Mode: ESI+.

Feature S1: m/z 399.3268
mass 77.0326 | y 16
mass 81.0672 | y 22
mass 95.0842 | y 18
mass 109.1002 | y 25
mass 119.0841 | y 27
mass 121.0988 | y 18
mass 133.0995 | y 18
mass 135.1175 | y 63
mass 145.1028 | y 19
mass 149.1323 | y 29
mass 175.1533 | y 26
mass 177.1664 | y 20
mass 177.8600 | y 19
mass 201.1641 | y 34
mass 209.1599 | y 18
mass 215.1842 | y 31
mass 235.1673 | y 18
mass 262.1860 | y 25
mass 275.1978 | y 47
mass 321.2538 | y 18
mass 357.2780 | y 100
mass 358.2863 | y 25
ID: Ion formula probably C27H43O2+. Another ion of the same compound would help confirm this. Some main peaks are unassigned, so the spectrum may be mixed. It comes off at 6.9 min.

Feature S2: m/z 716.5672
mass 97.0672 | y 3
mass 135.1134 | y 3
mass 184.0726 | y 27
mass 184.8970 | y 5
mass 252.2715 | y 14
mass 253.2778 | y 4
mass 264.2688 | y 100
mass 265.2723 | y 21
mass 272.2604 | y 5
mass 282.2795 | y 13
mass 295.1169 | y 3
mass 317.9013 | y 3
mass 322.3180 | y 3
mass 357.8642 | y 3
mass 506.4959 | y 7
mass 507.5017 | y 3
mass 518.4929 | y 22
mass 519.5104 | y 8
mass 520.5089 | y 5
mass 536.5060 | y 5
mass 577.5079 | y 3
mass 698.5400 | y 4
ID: Ion formula C40H78NO9+; adduct and structure open. It comes off at 7.0 min.

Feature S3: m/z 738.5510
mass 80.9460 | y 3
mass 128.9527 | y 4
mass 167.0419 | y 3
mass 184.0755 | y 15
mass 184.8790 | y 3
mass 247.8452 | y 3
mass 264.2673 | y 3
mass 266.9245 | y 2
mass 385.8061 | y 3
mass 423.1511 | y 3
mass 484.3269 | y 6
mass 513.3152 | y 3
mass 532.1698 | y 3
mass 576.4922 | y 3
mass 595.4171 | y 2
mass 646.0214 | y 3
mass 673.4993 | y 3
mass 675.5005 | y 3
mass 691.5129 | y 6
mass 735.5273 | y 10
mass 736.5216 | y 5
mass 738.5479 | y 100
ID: Ranked ion formulas (unconfirmed): C42H76NO9+, score 0.52. If right, neutral C42H75NO9, [M+H]+. Assuming C42H76NO9+: assigned ions: 691.5129 C41H71O8+, 673.4993 C41H69O7+, 595.4171 C34H59O8+, 484.3269 C26H46NO7+, 264.2673 C18H34N+, 184.0755 C12H10NO+. It comes off at 7.0 min.

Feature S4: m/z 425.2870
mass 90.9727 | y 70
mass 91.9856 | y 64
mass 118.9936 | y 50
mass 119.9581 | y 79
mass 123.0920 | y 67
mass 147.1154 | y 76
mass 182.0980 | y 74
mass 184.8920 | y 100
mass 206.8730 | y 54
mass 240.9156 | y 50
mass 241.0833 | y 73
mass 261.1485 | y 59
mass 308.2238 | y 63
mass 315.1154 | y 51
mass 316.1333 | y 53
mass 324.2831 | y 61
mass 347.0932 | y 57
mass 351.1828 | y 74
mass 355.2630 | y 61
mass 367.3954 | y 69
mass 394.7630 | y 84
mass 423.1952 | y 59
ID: Ion formula probably C22H42NaO6+. This scan alone may not settle the call. Some main peaks are unassigned, so the spectrum may be mixed. It comes off at 7.0 min.

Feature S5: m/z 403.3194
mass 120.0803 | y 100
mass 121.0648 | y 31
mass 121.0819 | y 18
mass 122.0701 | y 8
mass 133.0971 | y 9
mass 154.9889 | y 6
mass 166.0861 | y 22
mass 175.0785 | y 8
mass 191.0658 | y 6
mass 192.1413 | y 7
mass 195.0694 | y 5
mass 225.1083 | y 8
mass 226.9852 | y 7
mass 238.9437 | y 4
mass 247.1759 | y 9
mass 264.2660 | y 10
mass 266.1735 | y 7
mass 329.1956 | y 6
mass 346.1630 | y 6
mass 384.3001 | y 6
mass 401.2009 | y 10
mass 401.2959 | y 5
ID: Fragments with one fitting formula: 166.0861 C9H12NO2+, 133.0971 C5H13N2O2+, 121.0648 C8H9O+, 120.0803 C8H10N+. Often a marker: 120.0803 (phenylalanine immonium); isomers are possible. It comes off at 7.0 min.

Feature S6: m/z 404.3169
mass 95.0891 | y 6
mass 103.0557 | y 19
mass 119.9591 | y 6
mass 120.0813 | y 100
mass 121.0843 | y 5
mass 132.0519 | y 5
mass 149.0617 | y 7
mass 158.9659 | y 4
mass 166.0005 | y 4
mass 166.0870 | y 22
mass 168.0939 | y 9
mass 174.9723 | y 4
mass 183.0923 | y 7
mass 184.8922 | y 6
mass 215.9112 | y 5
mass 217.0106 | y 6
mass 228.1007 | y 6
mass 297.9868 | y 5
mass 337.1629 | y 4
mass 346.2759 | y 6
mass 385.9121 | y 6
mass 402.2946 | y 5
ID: Likely Phe-C16:0, CCCCCCCCCCCCCCCC(=O)NC(Cc1ccccc1)C(=O)O or a close isomer (C25H41NO3, [M+H]+). It comes off at 7.0 min.
Candidates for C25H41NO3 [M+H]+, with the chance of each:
  0.47 Phe-C16:0, CCCCCCCCCCCCCCCC(=O)NC(Cc1ccccc1)C(=O)O
  0.53 not listed
Peaks:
  120.0813: C8H10N+

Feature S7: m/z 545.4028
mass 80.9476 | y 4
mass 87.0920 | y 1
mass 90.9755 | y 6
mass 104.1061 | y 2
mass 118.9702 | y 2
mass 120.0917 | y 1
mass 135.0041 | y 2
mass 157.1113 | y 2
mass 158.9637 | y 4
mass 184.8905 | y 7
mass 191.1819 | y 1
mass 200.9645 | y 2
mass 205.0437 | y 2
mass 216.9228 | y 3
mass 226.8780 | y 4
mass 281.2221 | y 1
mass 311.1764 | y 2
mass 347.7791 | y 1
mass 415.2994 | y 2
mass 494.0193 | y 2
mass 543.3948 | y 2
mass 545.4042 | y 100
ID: Fragments with one fitting formula: 104.1061 C5H14NO+, 87.0920 C4H11N2+. Often a marker: 104.1061 (choline); isomers are possible. It comes off at 7.0 min.

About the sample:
Species: Lactobacillus vaginalis
MS platform: maXis
Preparation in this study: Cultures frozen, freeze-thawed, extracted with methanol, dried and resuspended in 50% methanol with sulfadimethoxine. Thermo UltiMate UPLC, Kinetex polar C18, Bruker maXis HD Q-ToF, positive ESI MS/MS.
Sample: method: polar C18 reverse phase, positive ESI, maXis Q-ToF; strain: Lactobacillus vaginalis EX336960VC12; extract: methanol; time: 72 h anaerobic incubation; medium: fecal culture medium with bile salts; material: bacterial culture
Data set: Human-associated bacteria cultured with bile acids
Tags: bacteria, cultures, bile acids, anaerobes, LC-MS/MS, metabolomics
